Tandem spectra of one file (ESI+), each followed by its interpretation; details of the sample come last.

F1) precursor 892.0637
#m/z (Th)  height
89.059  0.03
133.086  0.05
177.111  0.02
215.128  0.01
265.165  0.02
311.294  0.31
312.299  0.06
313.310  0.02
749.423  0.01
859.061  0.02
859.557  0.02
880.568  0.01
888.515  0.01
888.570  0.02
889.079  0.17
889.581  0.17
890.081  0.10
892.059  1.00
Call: Low-mass fragments fit 133.086 C6H13O3+, 89.059 C4H9O2+. No confident formula. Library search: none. RT = 7.5 min

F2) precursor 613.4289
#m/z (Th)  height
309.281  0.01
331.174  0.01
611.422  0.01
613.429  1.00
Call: Best ion formula, uncertain: C32H62NaO9+. A better scan would help confirm this. RT = 7.5 min

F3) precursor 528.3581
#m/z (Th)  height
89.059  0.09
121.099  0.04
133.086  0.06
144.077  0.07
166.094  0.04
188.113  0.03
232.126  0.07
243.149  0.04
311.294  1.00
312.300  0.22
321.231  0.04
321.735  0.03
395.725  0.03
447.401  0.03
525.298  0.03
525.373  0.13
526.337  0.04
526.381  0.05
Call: Low-mass fragments fit 133.086 C6H13O3+, 89.059 C4H9O2+. No confident formula. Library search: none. RT = 7.7 min

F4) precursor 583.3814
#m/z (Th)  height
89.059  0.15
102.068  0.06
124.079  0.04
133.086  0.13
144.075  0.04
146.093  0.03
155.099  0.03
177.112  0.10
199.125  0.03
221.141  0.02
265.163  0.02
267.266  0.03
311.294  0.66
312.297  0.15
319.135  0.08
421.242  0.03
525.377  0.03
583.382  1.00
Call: Best ion formula, uncertain: C30H56NaO9+. Confidence 0.68. RT = 7.5 min.
Chance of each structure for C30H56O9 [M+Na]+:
- 0.19 CCCCCCCCC=CCCCCCCCC(=O)OCCOCCOCCOCCOCCOCC(=O)O (in silico)
- 0.81 something else
Peaks:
- m/z 89.059 C4H9O2+
- m/z 133.086 C6H13O3+
- m/z 177.112 C8H17O4+
- m/z 267.266 C18H35O+
- m/z 311.294 C20H39O2+
- m/z 319.135 C12H24NaO8+
- m/z 421.242 C20H37O9+
- m/z 525.377 C30H53O7+
- m/z 583.382 precursor

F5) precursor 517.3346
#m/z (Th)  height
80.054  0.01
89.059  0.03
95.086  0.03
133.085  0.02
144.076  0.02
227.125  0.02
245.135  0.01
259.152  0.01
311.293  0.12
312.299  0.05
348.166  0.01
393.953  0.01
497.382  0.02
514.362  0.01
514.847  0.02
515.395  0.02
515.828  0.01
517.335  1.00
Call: Best ion formula, uncertain: C27H49O9+. A better scan would help confirm this. RT = 7.8 min

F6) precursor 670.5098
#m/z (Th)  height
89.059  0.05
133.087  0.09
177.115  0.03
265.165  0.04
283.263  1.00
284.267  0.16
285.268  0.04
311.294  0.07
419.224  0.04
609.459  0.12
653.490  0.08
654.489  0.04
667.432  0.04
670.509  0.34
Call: Best ion formula, uncertain: C34H72NO11+. This ion alone may not settle the call. Confidence 0.74. RT = 7.4 min.
Peaks:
- m/z 89.059 C4H9O2+
- m/z 265.165 C12H25O6+
- m/z 283.263 C18H35O2+
- m/z 311.294 C20H39O2+
- m/z 670.509 precursor

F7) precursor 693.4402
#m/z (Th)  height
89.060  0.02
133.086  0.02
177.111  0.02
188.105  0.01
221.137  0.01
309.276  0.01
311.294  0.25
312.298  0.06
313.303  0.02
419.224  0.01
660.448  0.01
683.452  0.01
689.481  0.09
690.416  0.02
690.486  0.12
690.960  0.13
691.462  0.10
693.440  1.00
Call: Low-mass fragments fit 133.086 C6H13O3+, 89.060 C4H9O2+. No confident formula. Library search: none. RT = 7.6 min

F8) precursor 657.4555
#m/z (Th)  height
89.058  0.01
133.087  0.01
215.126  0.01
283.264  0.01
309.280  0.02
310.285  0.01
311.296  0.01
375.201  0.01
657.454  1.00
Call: Best ion formula, uncertain: C34H66NaO10+. A better scan would help confirm this. RT = 7.5 min

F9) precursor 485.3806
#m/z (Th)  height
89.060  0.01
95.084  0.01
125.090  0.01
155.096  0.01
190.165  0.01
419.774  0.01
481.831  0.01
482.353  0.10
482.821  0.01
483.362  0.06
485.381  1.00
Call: Best ion formula, uncertain: C26H54NaO6+. A better scan would help confirm this. RT = 7.6 min

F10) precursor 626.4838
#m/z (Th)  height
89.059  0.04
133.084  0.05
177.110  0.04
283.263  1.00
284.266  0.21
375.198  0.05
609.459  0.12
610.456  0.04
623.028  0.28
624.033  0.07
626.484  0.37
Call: Best ion formula, uncertain: C32H68NO10+. This ion alone may not settle the call. Confidence 0.79. RT = 7.4 min.
Peaks:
- m/z 283.263 C18H35O2+
- m/z 626.484 precursor

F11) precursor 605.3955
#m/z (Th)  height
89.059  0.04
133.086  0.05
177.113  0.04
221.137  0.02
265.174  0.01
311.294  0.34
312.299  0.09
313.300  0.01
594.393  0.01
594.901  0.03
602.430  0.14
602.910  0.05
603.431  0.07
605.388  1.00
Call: Low-mass fragments fit 133.086 C6H13O3+, 89.059 C4H9O2+. No confident formula. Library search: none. RT = 7.7 min

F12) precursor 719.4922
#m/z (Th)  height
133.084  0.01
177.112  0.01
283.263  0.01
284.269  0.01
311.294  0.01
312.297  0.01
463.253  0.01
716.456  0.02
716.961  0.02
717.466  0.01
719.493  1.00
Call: Best ion formula, uncertain: C36H72NaO12+. A better scan would help confirm this. RT = 7.3 min

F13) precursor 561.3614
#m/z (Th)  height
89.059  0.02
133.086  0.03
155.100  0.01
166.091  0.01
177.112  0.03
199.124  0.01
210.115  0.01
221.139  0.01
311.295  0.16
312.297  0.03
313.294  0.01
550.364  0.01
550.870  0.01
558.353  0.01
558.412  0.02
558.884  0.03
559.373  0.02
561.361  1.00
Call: Low-mass fragments fit 133.086 C6H13O3+, 89.059 C4H9O2+. No confident formula. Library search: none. RT = 7.7 min

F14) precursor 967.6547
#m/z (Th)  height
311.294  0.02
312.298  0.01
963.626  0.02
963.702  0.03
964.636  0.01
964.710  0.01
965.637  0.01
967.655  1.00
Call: Best ion formula, uncertain: C48H96NaO17+. This ion alone may not settle the call. RT = 7.8 min

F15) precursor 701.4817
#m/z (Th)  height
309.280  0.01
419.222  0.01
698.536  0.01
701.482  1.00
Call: Likely CCCCCCCCC=CCCCCCCCC(=O)OCCOCCOCCOCCOCCOCCOCCOCCOCCO or a close isomer (C36H70O11, [M+Na]+). RT = 7.4 min

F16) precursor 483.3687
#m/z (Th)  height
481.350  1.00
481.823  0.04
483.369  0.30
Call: Best ion formula, uncertain: C28H51O6+. A better scan would help confirm this. RT = 7.6 min

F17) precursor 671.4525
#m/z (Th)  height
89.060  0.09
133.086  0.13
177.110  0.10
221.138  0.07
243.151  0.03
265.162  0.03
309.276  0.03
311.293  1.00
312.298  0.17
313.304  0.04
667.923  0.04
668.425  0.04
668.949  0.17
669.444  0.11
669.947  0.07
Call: Low-mass fragments fit 133.086 C6H13O3+, 89.060 C4H9O2+. No confident formula. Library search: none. RT = 7.6 min

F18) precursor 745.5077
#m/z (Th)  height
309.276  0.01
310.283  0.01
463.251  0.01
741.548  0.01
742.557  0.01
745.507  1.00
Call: The ion is C38H74NaO12+. A better scan would help confirm this. RT = 7.4 min

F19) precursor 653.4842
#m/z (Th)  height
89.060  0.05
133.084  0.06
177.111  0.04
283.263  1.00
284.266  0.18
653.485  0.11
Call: [M+H]+ of C34H68O11; a weak lead is CCCCCCCCCCCCCCCC(=O)OCCOCCOCCOCCOCCOCCOCCOCCOCCO or something close to it. Confidence 0.64. RT = 7.3 min.
Chance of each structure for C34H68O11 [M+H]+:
- 0.64 CCCCCCCCCCCCCCCC(=O)OCCOCCOCCOCCOCCOCCOCCOCCOCCO
- 0.36 something else
Peaks:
- m/z 89.060 C4H9O2+
- m/z 283.263 C18H35O2+
- m/z 653.485 precursor

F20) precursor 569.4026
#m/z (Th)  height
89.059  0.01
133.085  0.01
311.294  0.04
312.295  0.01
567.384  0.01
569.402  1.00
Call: Best ion formula, uncertain: C30H58NaO8+. A better scan would help confirm this. Confidence 0.82. RT = 7.5 min.
Chance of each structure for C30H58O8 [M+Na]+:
- 0.26 CCCCCCCCC=CCCCCCCCC(=O)OCCOCCOCCOCCOCCOCCO
- 0.74 something else
Peaks:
- m/z 311.294 C20H39O2+
- m/z 569.402 precursor

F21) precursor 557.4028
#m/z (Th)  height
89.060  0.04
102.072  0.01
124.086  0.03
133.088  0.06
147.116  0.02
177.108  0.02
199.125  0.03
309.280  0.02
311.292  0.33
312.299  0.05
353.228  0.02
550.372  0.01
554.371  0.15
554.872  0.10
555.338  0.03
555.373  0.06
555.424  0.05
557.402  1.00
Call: Low-mass fragments fit 124.086 C6H10N3+, 89.060 C4H9O2+. No confident formula. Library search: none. RT = 7.7 min

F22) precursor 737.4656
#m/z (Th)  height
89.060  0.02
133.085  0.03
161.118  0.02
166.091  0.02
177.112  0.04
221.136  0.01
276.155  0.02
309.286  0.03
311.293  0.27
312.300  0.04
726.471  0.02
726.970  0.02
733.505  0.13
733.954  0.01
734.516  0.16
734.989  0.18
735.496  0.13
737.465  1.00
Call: Low-mass fragments fit 133.085 C6H13O3+, 89.060 C4H9O2+. No confident formula. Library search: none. RT = 7.6 min

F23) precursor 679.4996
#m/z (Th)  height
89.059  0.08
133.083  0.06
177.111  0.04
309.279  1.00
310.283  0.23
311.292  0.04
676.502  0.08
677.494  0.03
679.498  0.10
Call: Best ion formula, uncertain: C36H71O11+. This ion alone may not settle the call. Confidence 0.83. RT = 7.5 min.
Peaks:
- m/z 89.059 C4H9O2+
- m/z 309.279 C20H37O2+
- m/z 311.292 C20H39O2+
- m/z 679.498 precursor

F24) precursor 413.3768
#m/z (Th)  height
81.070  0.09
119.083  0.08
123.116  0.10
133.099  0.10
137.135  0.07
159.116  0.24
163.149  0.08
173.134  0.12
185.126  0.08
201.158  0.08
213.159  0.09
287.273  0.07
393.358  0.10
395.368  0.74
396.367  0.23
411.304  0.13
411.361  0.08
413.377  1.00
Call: The ion is C29H49O+. RT = 7.7 min

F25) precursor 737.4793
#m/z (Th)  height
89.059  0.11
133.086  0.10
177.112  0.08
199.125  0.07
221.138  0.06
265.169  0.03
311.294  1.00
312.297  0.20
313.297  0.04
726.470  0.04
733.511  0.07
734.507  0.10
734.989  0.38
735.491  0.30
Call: Low-mass fragments fit 133.086 C6H13O3+, 89.059 C4H9O2+. No confident formula. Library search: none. RT = 7.6 min
